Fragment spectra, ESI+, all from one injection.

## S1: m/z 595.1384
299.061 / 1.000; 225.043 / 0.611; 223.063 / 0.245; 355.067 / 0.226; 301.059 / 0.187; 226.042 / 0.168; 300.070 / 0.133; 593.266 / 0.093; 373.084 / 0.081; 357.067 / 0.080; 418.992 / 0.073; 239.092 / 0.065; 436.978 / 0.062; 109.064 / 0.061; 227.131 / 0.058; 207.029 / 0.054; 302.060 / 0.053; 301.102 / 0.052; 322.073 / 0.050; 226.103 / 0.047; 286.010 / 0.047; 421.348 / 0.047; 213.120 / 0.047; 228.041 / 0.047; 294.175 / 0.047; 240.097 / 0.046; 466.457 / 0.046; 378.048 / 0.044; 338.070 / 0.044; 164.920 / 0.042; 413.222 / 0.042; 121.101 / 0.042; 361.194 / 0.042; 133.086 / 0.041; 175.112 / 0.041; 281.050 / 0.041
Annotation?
Likely siloxane background ion. This scan alone may not settle the call. (p = 0.93). tR 7.5 min.

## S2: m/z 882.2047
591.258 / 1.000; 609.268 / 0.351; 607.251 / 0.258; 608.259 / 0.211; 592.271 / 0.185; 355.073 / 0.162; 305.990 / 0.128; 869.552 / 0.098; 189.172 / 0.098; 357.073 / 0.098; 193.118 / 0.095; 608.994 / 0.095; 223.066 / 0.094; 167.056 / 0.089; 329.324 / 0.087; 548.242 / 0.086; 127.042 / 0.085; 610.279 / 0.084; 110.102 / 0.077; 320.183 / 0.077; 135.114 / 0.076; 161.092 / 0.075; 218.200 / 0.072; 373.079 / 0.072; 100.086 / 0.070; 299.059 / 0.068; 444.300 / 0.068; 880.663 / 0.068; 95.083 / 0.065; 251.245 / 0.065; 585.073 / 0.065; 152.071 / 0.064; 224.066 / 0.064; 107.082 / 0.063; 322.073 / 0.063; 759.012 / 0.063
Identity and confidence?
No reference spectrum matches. No formula scored well. By mass alone: 152.071 C8H10NO2+, 100.086 C4H10N3+. tR 8.6 min.

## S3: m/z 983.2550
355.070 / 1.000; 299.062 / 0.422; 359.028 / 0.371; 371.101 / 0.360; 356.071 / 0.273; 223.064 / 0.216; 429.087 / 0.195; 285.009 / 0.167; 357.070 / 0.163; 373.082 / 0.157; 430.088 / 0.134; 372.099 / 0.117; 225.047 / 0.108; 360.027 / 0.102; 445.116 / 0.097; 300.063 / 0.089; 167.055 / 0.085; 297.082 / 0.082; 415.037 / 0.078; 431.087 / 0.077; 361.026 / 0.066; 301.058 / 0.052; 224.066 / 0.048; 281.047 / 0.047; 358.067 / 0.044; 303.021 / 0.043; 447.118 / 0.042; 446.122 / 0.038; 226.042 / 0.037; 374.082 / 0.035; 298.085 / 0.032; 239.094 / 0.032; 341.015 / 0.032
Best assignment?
Likely siloxane background ion. (p = 0.95). tR 12.0 min.

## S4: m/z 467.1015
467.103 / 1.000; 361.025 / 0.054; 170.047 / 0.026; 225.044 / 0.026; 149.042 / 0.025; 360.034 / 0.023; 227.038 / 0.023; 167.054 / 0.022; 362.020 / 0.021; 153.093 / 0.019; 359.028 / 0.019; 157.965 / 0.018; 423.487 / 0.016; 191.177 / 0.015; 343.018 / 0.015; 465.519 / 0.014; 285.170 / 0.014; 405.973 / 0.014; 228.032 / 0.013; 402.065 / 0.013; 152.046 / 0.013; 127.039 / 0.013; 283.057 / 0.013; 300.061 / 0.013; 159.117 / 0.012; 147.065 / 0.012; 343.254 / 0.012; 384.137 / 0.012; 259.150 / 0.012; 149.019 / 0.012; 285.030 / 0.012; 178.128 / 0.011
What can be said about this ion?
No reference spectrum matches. No formula scored well. By mass alone: 159.117 C12H15+, 127.039 C6H7O3+. tR 9.1 min.

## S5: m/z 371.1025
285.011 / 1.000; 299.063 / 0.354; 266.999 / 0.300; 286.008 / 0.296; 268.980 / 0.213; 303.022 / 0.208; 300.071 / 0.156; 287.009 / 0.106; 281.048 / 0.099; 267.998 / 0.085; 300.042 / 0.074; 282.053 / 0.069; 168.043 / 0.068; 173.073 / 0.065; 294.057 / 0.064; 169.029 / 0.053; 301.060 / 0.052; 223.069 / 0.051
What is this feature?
Likely siloxane background ion. (p = 0.95). tR 12.0 min.

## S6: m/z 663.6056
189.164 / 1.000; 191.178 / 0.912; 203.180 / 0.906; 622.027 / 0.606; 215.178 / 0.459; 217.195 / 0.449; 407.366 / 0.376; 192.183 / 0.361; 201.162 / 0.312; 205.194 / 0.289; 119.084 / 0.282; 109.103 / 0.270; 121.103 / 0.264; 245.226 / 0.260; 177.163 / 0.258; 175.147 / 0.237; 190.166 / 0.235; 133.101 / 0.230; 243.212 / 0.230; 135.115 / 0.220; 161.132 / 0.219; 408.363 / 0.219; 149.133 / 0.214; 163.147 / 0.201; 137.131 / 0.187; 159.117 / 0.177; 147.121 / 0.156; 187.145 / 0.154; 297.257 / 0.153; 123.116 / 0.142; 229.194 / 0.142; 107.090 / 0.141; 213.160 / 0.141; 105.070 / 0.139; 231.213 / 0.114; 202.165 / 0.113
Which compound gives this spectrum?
Composition C46H79O2+; not identified further. tR 8.3 min.

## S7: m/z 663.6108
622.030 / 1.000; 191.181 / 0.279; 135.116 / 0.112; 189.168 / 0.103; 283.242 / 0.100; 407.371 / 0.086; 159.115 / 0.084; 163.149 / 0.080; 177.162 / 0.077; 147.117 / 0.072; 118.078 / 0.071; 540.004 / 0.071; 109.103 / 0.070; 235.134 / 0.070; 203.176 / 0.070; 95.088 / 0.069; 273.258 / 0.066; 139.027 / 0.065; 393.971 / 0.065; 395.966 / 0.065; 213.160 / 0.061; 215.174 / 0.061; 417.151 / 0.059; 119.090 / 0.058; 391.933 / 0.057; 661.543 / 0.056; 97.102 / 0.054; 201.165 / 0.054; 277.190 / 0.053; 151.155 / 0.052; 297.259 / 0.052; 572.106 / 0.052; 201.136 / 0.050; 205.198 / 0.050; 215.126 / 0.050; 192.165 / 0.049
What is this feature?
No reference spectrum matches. No formula scored well. By mass alone: 163.149 C12H19+, 147.117 C11H15+, 135.116 C10H15+. tR 7.6 min.

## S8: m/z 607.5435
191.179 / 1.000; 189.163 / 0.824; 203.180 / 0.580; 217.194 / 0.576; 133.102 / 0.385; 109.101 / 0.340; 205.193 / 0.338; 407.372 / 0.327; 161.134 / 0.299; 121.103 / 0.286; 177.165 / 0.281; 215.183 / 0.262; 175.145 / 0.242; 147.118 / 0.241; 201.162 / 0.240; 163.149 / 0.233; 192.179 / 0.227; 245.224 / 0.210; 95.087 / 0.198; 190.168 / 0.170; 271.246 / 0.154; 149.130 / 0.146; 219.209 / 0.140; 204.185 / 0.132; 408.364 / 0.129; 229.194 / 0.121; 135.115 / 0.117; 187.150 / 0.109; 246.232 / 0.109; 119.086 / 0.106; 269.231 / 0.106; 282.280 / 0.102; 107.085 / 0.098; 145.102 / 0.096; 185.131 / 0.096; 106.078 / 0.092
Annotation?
Tentative composition C42H71O2+. This scan alone may not settle the call. tR 9.0 min.

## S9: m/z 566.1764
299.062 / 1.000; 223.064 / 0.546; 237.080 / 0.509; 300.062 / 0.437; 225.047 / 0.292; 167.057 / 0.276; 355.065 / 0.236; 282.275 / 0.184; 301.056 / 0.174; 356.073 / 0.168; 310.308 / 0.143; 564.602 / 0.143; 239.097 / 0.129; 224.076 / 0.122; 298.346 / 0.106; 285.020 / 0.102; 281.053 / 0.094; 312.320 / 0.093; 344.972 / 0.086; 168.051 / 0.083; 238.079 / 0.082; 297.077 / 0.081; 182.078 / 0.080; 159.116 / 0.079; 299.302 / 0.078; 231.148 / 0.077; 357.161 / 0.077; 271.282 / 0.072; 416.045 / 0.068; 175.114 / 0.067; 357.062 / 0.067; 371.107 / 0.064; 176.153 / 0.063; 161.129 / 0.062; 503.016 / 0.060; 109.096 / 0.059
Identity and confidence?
Likely siloxane background ion. This scan alone may not settle the call. (p = 0.93). tR 8.5 min.

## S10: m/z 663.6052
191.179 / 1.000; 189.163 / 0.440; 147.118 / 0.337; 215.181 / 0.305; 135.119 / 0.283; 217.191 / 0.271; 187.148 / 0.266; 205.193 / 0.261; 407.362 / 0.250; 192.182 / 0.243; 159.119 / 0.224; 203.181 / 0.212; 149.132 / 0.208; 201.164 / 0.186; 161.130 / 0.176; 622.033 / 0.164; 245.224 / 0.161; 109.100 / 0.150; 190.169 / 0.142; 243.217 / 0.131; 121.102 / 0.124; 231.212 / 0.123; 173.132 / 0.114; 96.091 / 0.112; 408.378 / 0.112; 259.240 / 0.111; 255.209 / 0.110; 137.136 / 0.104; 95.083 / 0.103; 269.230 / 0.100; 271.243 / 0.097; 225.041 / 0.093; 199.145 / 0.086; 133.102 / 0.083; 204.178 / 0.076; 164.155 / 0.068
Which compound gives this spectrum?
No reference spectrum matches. No formula scored well. By mass alone: 173.132 C13H17+, 149.132 C11H17+, 121.102 C9H13+, 109.100 C8H13+. tR 12.2 min.

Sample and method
MS platform: maXis
Method: C18 reversed phase LC, maXis Q-TOF, ESI positive
Run type: blank
Project: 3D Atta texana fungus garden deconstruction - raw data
Tags: Atta texana, Fungus-growing Atta texana
Repository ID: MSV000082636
